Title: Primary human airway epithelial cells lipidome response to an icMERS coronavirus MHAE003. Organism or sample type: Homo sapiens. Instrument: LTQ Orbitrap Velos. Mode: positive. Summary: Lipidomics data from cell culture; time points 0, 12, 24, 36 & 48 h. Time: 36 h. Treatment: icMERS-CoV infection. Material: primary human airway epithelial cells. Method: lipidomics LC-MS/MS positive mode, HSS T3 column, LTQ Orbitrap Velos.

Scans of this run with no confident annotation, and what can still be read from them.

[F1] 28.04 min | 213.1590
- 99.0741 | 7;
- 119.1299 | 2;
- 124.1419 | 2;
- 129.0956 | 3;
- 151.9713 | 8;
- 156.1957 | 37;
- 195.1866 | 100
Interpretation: Ion formula probably C11H21N2O2+. Some main peaks are unassigned, so the spectrum may be mixed.

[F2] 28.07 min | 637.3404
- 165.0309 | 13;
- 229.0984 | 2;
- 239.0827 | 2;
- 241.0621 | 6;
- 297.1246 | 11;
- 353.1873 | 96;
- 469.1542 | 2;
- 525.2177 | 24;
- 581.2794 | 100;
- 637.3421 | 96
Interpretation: Candidate ion formulas, none certain: C34H55O7P2+ 0.29. Mass differences fit C4H8 to 581.2794.

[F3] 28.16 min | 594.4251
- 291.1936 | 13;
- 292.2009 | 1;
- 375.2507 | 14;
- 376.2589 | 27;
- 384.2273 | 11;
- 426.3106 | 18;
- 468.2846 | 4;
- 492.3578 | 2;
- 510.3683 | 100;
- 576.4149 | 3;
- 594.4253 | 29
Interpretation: Candidate ion formulas, none certain: C34H61NO5P+ 0.40.

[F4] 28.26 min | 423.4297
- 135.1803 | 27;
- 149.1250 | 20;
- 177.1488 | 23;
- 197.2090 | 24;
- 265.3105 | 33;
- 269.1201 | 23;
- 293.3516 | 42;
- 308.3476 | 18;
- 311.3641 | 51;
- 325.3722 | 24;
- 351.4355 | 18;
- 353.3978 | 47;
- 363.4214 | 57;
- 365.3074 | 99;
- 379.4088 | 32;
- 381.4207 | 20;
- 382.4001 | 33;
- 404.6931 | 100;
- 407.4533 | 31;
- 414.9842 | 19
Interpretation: Ion formula probably C27H55N2O+. A better scan would help confirm this. Some main peaks are unassigned, so the spectrum may be mixed.

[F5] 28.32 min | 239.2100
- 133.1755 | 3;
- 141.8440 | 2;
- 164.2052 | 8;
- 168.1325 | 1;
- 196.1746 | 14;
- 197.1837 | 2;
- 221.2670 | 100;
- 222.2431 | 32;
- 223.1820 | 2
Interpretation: The ion is C14H27N2O+. A better scan would help confirm this. Some main peaks are unassigned, so the spectrum may be mixed.

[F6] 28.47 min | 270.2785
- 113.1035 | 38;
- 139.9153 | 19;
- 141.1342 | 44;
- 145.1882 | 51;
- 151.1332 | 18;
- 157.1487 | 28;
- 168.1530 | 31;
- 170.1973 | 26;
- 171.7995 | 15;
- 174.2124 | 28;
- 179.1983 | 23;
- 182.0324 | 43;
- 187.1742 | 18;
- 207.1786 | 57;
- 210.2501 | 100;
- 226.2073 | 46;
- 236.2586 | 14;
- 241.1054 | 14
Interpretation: Ion formula probably C17H36NO+. A better scan would help confirm this. Some main peaks are unassigned, so the spectrum may be mixed.

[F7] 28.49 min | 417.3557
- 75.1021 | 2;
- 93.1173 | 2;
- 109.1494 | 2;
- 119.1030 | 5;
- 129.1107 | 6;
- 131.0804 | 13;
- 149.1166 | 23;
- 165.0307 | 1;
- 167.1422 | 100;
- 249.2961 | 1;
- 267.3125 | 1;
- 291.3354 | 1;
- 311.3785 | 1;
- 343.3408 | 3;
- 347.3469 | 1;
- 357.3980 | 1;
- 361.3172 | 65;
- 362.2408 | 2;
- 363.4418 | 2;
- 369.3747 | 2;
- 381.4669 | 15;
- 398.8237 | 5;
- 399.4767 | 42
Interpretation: Fragments with one fitting formula: 149.1166 C7H17O3+, 131.0804 C5H11N2O2+.

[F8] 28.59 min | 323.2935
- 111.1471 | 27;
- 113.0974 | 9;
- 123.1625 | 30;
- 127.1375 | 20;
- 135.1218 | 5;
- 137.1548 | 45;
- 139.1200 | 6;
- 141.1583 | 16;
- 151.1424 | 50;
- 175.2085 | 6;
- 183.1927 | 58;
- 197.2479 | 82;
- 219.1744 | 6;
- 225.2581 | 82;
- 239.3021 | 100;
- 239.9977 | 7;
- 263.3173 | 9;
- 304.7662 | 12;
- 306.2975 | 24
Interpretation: The ion is C21H39O2+. A better scan would help confirm this. Some main peaks are unassigned, so the spectrum may be mixed.
